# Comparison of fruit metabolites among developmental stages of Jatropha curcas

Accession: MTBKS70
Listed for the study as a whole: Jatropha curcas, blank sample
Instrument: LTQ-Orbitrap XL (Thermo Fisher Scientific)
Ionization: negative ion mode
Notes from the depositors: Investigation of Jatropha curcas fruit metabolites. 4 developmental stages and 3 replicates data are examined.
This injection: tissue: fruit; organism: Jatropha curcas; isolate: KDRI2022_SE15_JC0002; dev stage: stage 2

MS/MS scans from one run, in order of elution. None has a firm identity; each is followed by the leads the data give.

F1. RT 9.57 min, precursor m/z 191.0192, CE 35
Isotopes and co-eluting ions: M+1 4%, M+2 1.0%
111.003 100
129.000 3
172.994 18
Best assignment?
Ion formula probably C6H7O7-. This scan alone may not settle the call. Much of the strong signal is not assigned to this ion.

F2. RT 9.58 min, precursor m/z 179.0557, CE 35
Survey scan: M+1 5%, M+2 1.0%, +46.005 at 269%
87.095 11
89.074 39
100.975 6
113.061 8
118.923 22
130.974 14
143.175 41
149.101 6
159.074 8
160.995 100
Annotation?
Ion formula probably C6H11O6-. Another ion of the same compound would help confirm this. Much of the strong signal is not assigned to this ion.

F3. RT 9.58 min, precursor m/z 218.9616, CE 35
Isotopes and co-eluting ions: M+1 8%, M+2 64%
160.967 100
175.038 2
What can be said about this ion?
The ion is C8H5Cl2O3-. This scan alone may not settle the call. Much of the strong signal is not assigned to this ion.

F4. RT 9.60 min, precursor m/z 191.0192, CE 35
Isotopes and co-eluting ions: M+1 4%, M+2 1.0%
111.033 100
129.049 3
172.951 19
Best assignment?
Ion formula probably C6H7O7-. This scan alone may not settle the call. Much of the strong signal is not assigned to this ion.

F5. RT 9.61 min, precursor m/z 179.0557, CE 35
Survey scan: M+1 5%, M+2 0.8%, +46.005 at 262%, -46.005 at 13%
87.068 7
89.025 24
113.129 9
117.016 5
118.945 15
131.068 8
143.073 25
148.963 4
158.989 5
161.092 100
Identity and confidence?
Ion formula probably C6H11O6-. Another ion of the same compound would help confirm this. Much of the strong signal is not assigned to this ion.

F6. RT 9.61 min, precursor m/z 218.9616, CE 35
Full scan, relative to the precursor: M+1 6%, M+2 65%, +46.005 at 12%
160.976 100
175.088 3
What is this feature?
Ion formula probably C8H5Cl2O3-. This scan alone may not settle the call. Much of the strong signal is not assigned to this ion.

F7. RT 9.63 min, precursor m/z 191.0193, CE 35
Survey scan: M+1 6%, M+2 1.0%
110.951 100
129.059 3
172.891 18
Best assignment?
The ion is C6H7O7-. This scan alone may not settle the call. Much of the strong signal is not assigned to this ion.

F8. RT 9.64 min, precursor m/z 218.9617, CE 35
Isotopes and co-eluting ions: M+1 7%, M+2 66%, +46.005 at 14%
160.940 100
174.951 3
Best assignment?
Ion formula probably C8H5Cl2O3-. Much of the strong signal is not assigned to this ion.

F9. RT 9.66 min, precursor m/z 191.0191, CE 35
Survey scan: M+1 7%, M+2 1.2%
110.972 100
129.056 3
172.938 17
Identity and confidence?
Ion formula probably C6H7O7-. This scan alone may not settle the call. Much of the strong signal is not assigned to this ion.

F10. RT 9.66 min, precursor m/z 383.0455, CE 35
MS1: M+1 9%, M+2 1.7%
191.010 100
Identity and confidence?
The ion is C12H15O14-. Another ion of the same compound would help confirm this. Much of the strong signal is not assigned to this ion.

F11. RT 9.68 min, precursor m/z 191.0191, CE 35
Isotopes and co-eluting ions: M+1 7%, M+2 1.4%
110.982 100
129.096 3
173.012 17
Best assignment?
The ion is C6H7O7-. This scan alone may not settle the call. Much of the strong signal is not assigned to this ion.

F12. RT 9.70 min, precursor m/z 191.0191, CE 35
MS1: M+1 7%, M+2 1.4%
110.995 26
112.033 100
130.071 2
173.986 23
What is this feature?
Ion formula probably C6H7O7-. This scan alone may not settle the call. Much of the strong signal is not assigned to this ion.

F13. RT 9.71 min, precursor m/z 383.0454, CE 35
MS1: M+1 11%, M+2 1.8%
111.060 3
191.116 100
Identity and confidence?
Ion formula probably C12H15O14-. Another ion of the same compound would help confirm this. Much of the strong signal is not assigned to this ion.

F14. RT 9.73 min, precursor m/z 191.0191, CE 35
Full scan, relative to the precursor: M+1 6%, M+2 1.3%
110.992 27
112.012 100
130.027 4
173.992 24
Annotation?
Ion formula probably C6H7O7-. This scan alone may not settle the call. Much of the strong signal is not assigned to this ion.

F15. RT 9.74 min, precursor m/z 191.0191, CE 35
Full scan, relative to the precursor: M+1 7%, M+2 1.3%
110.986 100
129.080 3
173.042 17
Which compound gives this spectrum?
The ion is C6H7O7-. This scan alone may not settle the call. Much of the strong signal is not assigned to this ion.

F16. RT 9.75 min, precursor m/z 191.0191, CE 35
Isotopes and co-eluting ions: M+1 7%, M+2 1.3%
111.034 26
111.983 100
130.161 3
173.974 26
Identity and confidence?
Likely inorganic or metal-containing ion. Confidence 0.65.

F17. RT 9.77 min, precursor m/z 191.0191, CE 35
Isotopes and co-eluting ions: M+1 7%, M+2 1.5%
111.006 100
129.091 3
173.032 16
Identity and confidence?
Ion formula probably C6H7O7-. Much of the strong signal is not assigned to this ion.

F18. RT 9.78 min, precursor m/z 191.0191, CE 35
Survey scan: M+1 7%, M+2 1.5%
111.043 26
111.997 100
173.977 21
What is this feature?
Ion formula probably C6H7O7-. This scan alone may not settle the call. Much of the strong signal is not assigned to this ion.

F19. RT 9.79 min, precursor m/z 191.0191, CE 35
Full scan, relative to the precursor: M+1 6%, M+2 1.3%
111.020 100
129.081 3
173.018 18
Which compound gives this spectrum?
Ion formula probably C6H7O7-. This scan alone may not settle the call. Much of the strong signal is not assigned to this ion.

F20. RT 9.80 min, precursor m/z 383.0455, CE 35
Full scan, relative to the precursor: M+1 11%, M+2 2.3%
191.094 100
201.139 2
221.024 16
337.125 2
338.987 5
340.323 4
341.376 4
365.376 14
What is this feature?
Ion formula probably C12H15O14-. Another ion of the same compound would help confirm this.

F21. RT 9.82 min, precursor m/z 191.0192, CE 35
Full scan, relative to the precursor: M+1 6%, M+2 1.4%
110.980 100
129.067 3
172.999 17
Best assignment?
The ion is C6H7O7-. This scan alone may not settle the call. Much of the strong signal is not assigned to this ion.

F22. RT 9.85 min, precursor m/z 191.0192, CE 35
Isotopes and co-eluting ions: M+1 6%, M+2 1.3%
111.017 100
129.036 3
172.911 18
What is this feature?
Likely inorganic or metal-containing ion. This scan alone may not settle the call. Confidence 0.78.

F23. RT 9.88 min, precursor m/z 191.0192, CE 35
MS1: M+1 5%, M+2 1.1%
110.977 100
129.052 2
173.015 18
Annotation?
Ion formula probably C6H7O7-. This scan alone may not settle the call. Much of the strong signal is not assigned to this ion.

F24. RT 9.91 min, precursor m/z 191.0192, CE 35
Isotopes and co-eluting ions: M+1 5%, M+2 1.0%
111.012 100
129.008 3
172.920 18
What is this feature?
Ion formula probably C6H7O7-. Much of the strong signal is not assigned to this ion.

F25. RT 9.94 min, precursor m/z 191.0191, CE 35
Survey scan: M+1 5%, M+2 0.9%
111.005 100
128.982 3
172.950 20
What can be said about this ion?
[M-H]- of C6H8O7; best candidate, uncertain: Citric acid, O=C(O)CC(O)(CC(=O)O)C(=O)O. Much of the strong signal is not assigned to this ion.

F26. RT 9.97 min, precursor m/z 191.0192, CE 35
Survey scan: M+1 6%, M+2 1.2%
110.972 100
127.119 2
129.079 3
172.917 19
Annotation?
Likely inorganic or metal-containing ion. Confidence 0.65.

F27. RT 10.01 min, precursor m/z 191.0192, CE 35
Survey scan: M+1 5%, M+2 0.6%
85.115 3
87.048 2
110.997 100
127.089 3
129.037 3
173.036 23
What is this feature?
Ion formula probably C6H7O7-. This scan alone may not settle the call. Much of the strong signal is not assigned to this ion.

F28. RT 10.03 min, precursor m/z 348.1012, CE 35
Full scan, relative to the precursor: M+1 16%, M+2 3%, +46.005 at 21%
207.049 100 C11H11O2S- (C5H7N3O2 lost)
304.056 82
Best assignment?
Tentatively Ampicillin, CC1(C)SC2C(NC(=O)C(N)c3ccccc3)C(=O)N2C1C(=O)O or a related isomer (C16H19N3O4S, [M-H]-). This scan alone may not settle the call. Confidence 0.68.
Possible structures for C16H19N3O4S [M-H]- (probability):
Ampicillin, CC1(C)SC2C(NC(=O)C(N)c3ccccc3)C(=O)N2C1C(=O)O (0.68)
Penicillin T, CC1(C)SC2C(NC(=O)Cc3ccc(N)cc3)C(=O)N2C1C(=O)O (0.03)
something else (0.29)

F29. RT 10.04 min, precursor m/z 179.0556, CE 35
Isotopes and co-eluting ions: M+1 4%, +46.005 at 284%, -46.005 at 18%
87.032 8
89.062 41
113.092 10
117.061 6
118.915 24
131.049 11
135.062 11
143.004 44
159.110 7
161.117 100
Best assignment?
Ion formula probably C6H11O6-. Another ion of the same compound would help confirm this. Much of the strong signal is not assigned to this ion.

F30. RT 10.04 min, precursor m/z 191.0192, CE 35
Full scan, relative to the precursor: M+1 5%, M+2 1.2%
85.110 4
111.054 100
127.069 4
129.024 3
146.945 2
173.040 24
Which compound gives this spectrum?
Ion formula probably C6H7O7-. This scan alone may not settle the call. Much of the strong signal is not assigned to this ion.
